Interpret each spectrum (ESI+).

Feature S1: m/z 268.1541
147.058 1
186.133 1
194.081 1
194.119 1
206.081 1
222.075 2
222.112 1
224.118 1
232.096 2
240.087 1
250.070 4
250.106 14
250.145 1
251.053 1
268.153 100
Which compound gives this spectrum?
Composition C14H22NO4+; not identified further. This ion alone may not settle the call. RT 92 s.

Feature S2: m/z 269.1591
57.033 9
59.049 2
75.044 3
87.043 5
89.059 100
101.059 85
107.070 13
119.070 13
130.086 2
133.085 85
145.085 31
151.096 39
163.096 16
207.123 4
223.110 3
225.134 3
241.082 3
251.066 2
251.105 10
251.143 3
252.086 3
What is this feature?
Ranked ion formulas (unconfirmed): C11H25O7+ (score 0.76, explains 78%). If right, neutral C11H24O7, [M+H]+. Under C11H25O7+: fragments: 163.096 C7H15O4+, 151.096 C6H15O4+, 145.085 C7H13O3+, 133.085 C6H13O3+, 119.070 C5H11O3+, 107.070 C4H11O3+, 101.059 C5H9O2+, 89.059 C4H9O2+, 87.043 C4H7O2+, 57.033 C3H5O+. RT 127 s.

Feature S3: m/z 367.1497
144.080 27 C10H10N+
156.080 15 C11H10N+
188.070 27 C11H10NO2+ (C6H13NO5 lost)
202.086 24 C12H12NO2+ (C5H11NO5 lost)
205.096 10 C11H13N2O2+ (C6H10O5 lost)
229.097 51 C13H13N2O2+ (C4H10O5 lost)
230.081 100 C13H12NO3+ (C4H11NO4 lost)
247.107 59 C13H15N2O3+ (C4H8O4 lost)
254.081 12 C15H12NO3+ (C2H11NO4 lost)
258.112 24 C15H16NO3+ (C2H7NO4 lost)
271.105 8
276.122 17 C15H18NO4+ (C2H5NO3 lost)
284.090 13 C16H14NO4+ (CH9NO3 lost)
294.133 8 C15H20NO5+ (C2H3NO2 lost)
296.091 8 C17H14NO4+ (H9NO3 lost)
314.102 18 C17H16NO5+ (2 H2O + NH3 lost)
331.128 13 C17H19N2O5+ (2 H2O lost)
332.112 44 C17H18NO6+ (H2O + NH3 lost)
349.100 12
349.138 12 C17H21N2O6+ (H2O lost)
350.121 29 C17H20NO7+ (NH3 lost)
367.149 71 C17H23N2O7+ precursor
Which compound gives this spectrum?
Tentatively Tryptophan 2-C-mannoside, NC(Cc1c(C2OC(CO)C(O)C(O)C2O)[nH]c2ccccc12)C(=O)O (C17H22N2O7, [M+H]+). Estimated probability 0.60. RT 72 s.
Structure candidates for C17H22N2O7 [M+H]+, most likely first: Tryptophan 2-C-mannoside, NC(Cc1c(C2OC(CO)C(O)C(O)C2O)[nH]c2ccccc12)C(=O)O, p=0.60 | O=C(O)C1Cc2c([nH]c3ccccc23)C(C(O)C(O)C(O)C(O)CO)N1, p=0.10 | 1-beta-D-Glucopyranosyl-L-tryptophan, NC(Cc1cn(C2OC(CO)C(O)C(O)C2O)c2ccccc12)C(=O)O, p=0.06 | not listed, p=0.24

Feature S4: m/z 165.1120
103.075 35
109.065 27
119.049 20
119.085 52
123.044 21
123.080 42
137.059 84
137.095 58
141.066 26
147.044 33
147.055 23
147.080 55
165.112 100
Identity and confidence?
Composition C7H17O4+; not identified further. This scan alone may not settle the call. RT 120 s.

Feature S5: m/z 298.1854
87.044 10 C4H7O2+
89.059 26 C4H9O2+
103.038 67 C4H7O3+ (C8H21NO4 lost)
107.070 6 C4H11O3+ (C8H17NO4 lost)
121.085 33 C5H13O3+ (C7H15NO4 lost)
131.070 35 C6H11O3+ (C6H17NO4 lost)
133.085 68 C6H13O3+ (C6H15NO4 lost)
136.061 40
147.065 17 C6H11O4+ (C6H17NO3 lost)
151.096 11 C6H15O4+ (C6H13NO3 lost)
186.112 10 C9H16NO3+ (C3H12O4 lost)
207.122 100 C9H19O5+ (C3H9NO2 lost)
234.076 6
234.112 8
235.117 38 C10H19O6+ (C2H9NO lost)
252.121 6
253.127 81 C10H21O7+ (C2H7N lost)
262.070 14
262.105 8
280.080 26
280.116 21
280.189 12
Best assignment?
Ion C12H28NO7+, likely [M+NH4]+ of C12H24O7; structure open. Estimated probability 0.80. RT 131 s.
Structure candidates for C12H24O7 [M+NH4]+, most likely first: CCOC(=O)COCCOCCOCCOCCO, p=0.26 | not listed, p=0.74

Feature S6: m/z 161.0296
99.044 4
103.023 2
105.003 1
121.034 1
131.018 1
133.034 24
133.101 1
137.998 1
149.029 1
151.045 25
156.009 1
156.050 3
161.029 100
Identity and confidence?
Reads as magnesium adduct ion (MgC4H9O5+). Estimated probability 0.94. RT 43 s.

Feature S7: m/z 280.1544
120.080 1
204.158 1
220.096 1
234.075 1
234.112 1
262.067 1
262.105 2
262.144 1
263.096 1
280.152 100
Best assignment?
Ion formula probably C15H22NO4+. This scan alone may not settle the call. RT 82 s.

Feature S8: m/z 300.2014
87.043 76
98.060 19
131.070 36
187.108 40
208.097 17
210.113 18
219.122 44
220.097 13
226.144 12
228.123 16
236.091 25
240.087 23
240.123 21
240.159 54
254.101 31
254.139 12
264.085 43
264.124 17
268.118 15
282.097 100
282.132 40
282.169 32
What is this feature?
Ion formula probably C12H30NO7+. This scan alone may not settle the call. RT 125 s.

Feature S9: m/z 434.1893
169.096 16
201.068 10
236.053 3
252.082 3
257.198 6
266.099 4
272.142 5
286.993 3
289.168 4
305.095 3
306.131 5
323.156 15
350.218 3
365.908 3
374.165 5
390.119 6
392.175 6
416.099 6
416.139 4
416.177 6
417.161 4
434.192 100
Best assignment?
Mass differences fit NH3 to 417.161, H2O to 416.177. By mass alone: 169.096 C8H13N2O2+. RT 63 s.

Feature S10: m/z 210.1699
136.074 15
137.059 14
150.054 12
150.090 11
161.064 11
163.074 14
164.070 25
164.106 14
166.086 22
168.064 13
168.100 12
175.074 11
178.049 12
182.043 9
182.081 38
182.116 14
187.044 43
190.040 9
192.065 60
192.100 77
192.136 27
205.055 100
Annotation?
Ion formula probably C9H24NO4+. This ion alone may not settle the call. RT 116 s.

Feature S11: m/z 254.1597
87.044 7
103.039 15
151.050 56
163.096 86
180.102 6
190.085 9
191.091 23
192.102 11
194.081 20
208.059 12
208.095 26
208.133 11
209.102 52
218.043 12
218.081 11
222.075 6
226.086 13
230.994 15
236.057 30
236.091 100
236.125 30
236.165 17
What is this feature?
Composition C10H24NO6+; not identified further. This scan alone may not settle the call. RT 99 s.

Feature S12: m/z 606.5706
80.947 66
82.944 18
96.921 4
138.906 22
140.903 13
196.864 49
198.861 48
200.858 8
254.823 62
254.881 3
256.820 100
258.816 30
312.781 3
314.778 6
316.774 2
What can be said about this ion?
Likely inorganic or metal-containing ion. Estimated probability 0.80. RT 38 s.

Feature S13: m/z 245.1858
114.091 16 C6H12NO+ (*C(=O)CCCCCN)
132.101 14 C6H14NO2+ (*NCCCCCC(=O)O)
209.164 2
227.175 12 C12H23N2O2+ (H2O lost)
228.158 67 C12H22NO3+ (NH3 lost)
229.162 2
245.185 100 C12H25N2O3+ precursor
Which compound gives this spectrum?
Likely N-(6-aminohexanoyl)-6-aminohexanoic acid, NCCCCCC(=O)NCCCCCC(=O)O (C12H24N2O3, [M+H]+). Likely class: Fatty Acyls. Estimated probability 0.74. RT 113 s.
Structure candidates for C12H24N2O3 [M+H]+, most likely first: N-(6-aminohexanoyl)-6-aminohexanoic acid, NCCCCCC(=O)NCCCCCC(=O)O, p=0.74 | not listed, p=0.26

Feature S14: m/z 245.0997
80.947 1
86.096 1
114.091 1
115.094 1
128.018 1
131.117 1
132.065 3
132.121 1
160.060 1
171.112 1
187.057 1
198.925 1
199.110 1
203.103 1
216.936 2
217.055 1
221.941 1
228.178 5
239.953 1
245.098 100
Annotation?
By mass alone: 171.112 C8H15N2O2+, 114.091 C6H12NO+, 86.096 C5H12N+. Commonly read as 86.096 (leucine or isoleucine immonium), though other structures fit. RT 61 s.

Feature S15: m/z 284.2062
89.059 43 C4H9O2+ (C8H21NO4 lost)
107.070 4
133.085 67 C6H13O3+ (C6H17NO3 lost)
151.096 9 C6H15O4+ (C6H15NO2 lost)
177.111 14
195.122 7 C8H19O5+ (C4H11NO lost)
239.148 100 C10H23O6+ (C2H7N lost)
240.151 4
What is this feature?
Tentatively 3,6,9,12,15-Pentaoxaheptadecan-1-ol, CCOCCOCCOCCOCCOCCO (C12H26O6, [M+NH4]+). Likely class: Organooxygen compounds. Estimated probability 0.55. RT 130 s.
Structure candidates for C12H26O6 [M+NH4]+, most likely first: 3,6,9,12,15-Pentaoxaheptadecan-1-ol, CCOCCOCCOCCOCCOCCO, p=0.55 | not listed, p=0.45

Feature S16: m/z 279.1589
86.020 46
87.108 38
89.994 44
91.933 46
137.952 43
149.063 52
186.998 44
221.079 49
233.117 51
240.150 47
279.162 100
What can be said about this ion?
Composition C16H23O4+; not identified further. This scan alone may not settle the call. RT 28 s.

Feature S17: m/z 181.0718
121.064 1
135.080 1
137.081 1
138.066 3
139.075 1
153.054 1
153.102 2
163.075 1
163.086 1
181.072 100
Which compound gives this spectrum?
Likely Theobromine, Cn1cnc2c1c(=O)[nH]c(=O)n2C (C7H8N4O2, [M+H]+). RT 106 s.

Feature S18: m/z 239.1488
89.059 100 C4H9O2+ (*CCOCCO)
101.060 6 C5H9O2+ (C5H14O4 lost)
107.070 7 C4H11O3+ (*OCCOCCO)
133.085 66 C6H13O3+ (*CCOCCOCCO)
138.066 7
139.075 11 C8H11O2+ (C2H12O4 lost)
151.097 8 C6H15O4+ (*OCCOCCOCCO)
165.102 13
175.123 7
177.111 6 C8H17O4+ (*CCOCCOCCOCCO)
180.073 4
193.099 12
193.133 11
195.122 5 C8H19O5+ (C2H4O lost)
203.119 6
211.075 8
211.110 6
211.143 19
221.057 5
221.091 33
221.128 52
222.113 5
Best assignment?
Likely pentaethylene glycol, OCCOCCOCCOCCOCCO (C10H22O6, [M+H]+). Likely class: Organooxygen compounds. Estimated probability 0.73. RT 108 s.
Structure candidates for C10H22O6 [M+H]+, most likely first: pentaethylene glycol, OCCOCCOCCOCCOCCO, p=0.73 | not listed, p=0.27

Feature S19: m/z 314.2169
89.059 41 C4H9O2+
101.059 75 C5H9O2+
107.070 17 C4H11O3+
119.069 6 C5H11O3+ (C8H21NO4 lost)
133.085 25 C6H13O3+ (C7H19NO4 lost)
145.085 37 C7H13O3+ (C6H19NO4 lost)
151.096 21 C6H15O4+ (C7H17NO3 lost)
152.056 7 C4H10NO5+ (C9H22O2 lost)
163.096 33 C7H15O4+ (C6H17NO3 lost)
181.106 6 C7H17O5+ (C6H15NO2 lost)
195.122 8 C8H19O5+ (C5H13NO2 lost)
207.122 12
225.131 6 C9H21O6+ (C4H11NO lost)
250.106 8
254.101 7
254.137 9
268.118 10
269.159 100 C11H25O7+ (C2H7N lost)
278.101 10
296.075 15
296.111 22
296.153 10
Which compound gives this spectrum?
Ion C13H32NO7+, likely [M+NH4]+ of C13H28O7; structure open. Estimated probability 0.81. RT 111 s.

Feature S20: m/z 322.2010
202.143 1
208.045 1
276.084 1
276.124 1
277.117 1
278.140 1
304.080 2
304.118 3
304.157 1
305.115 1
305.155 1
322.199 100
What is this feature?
Ion formula probably C18H28NO4+. This spectrum alone may not be enough to confirm it. RT 125 s.

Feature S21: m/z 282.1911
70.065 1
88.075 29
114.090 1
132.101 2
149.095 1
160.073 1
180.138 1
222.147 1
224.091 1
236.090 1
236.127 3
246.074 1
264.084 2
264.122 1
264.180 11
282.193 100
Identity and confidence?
Mass differences fit H2O to 264.180. Ranked ion formulas (unconfirmed): C12H28NO6+ (score 0.91, explains 52%). If right, neutral C12H27NO6, [M+H]+. Under C12H28NO6+: main product ions: 264.180 C12H26NO5+, 180.138 C11H18NO+, 132.101 C6H14NO2+, 88.075 C4H10NO+, 70.065 C4H8N+. RT 70 s.

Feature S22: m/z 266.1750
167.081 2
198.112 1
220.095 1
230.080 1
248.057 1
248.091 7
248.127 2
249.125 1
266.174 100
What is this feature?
Ion formula probably C15H24NO3+. This scan alone may not settle the call. RT 124 s.

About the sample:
Source given for the study: environmental samples
Instrument: LTQ Orbitrap Elite
Run details: site: Border Field; extract: PPL solid-phase extraction; material: seawater or river water; setting: surf zone; method: LC-MS/MS positive mode, LTQ Orbitrap Elite; latitude and longitude as deposited: 32.54 N, 117.13 W
Project: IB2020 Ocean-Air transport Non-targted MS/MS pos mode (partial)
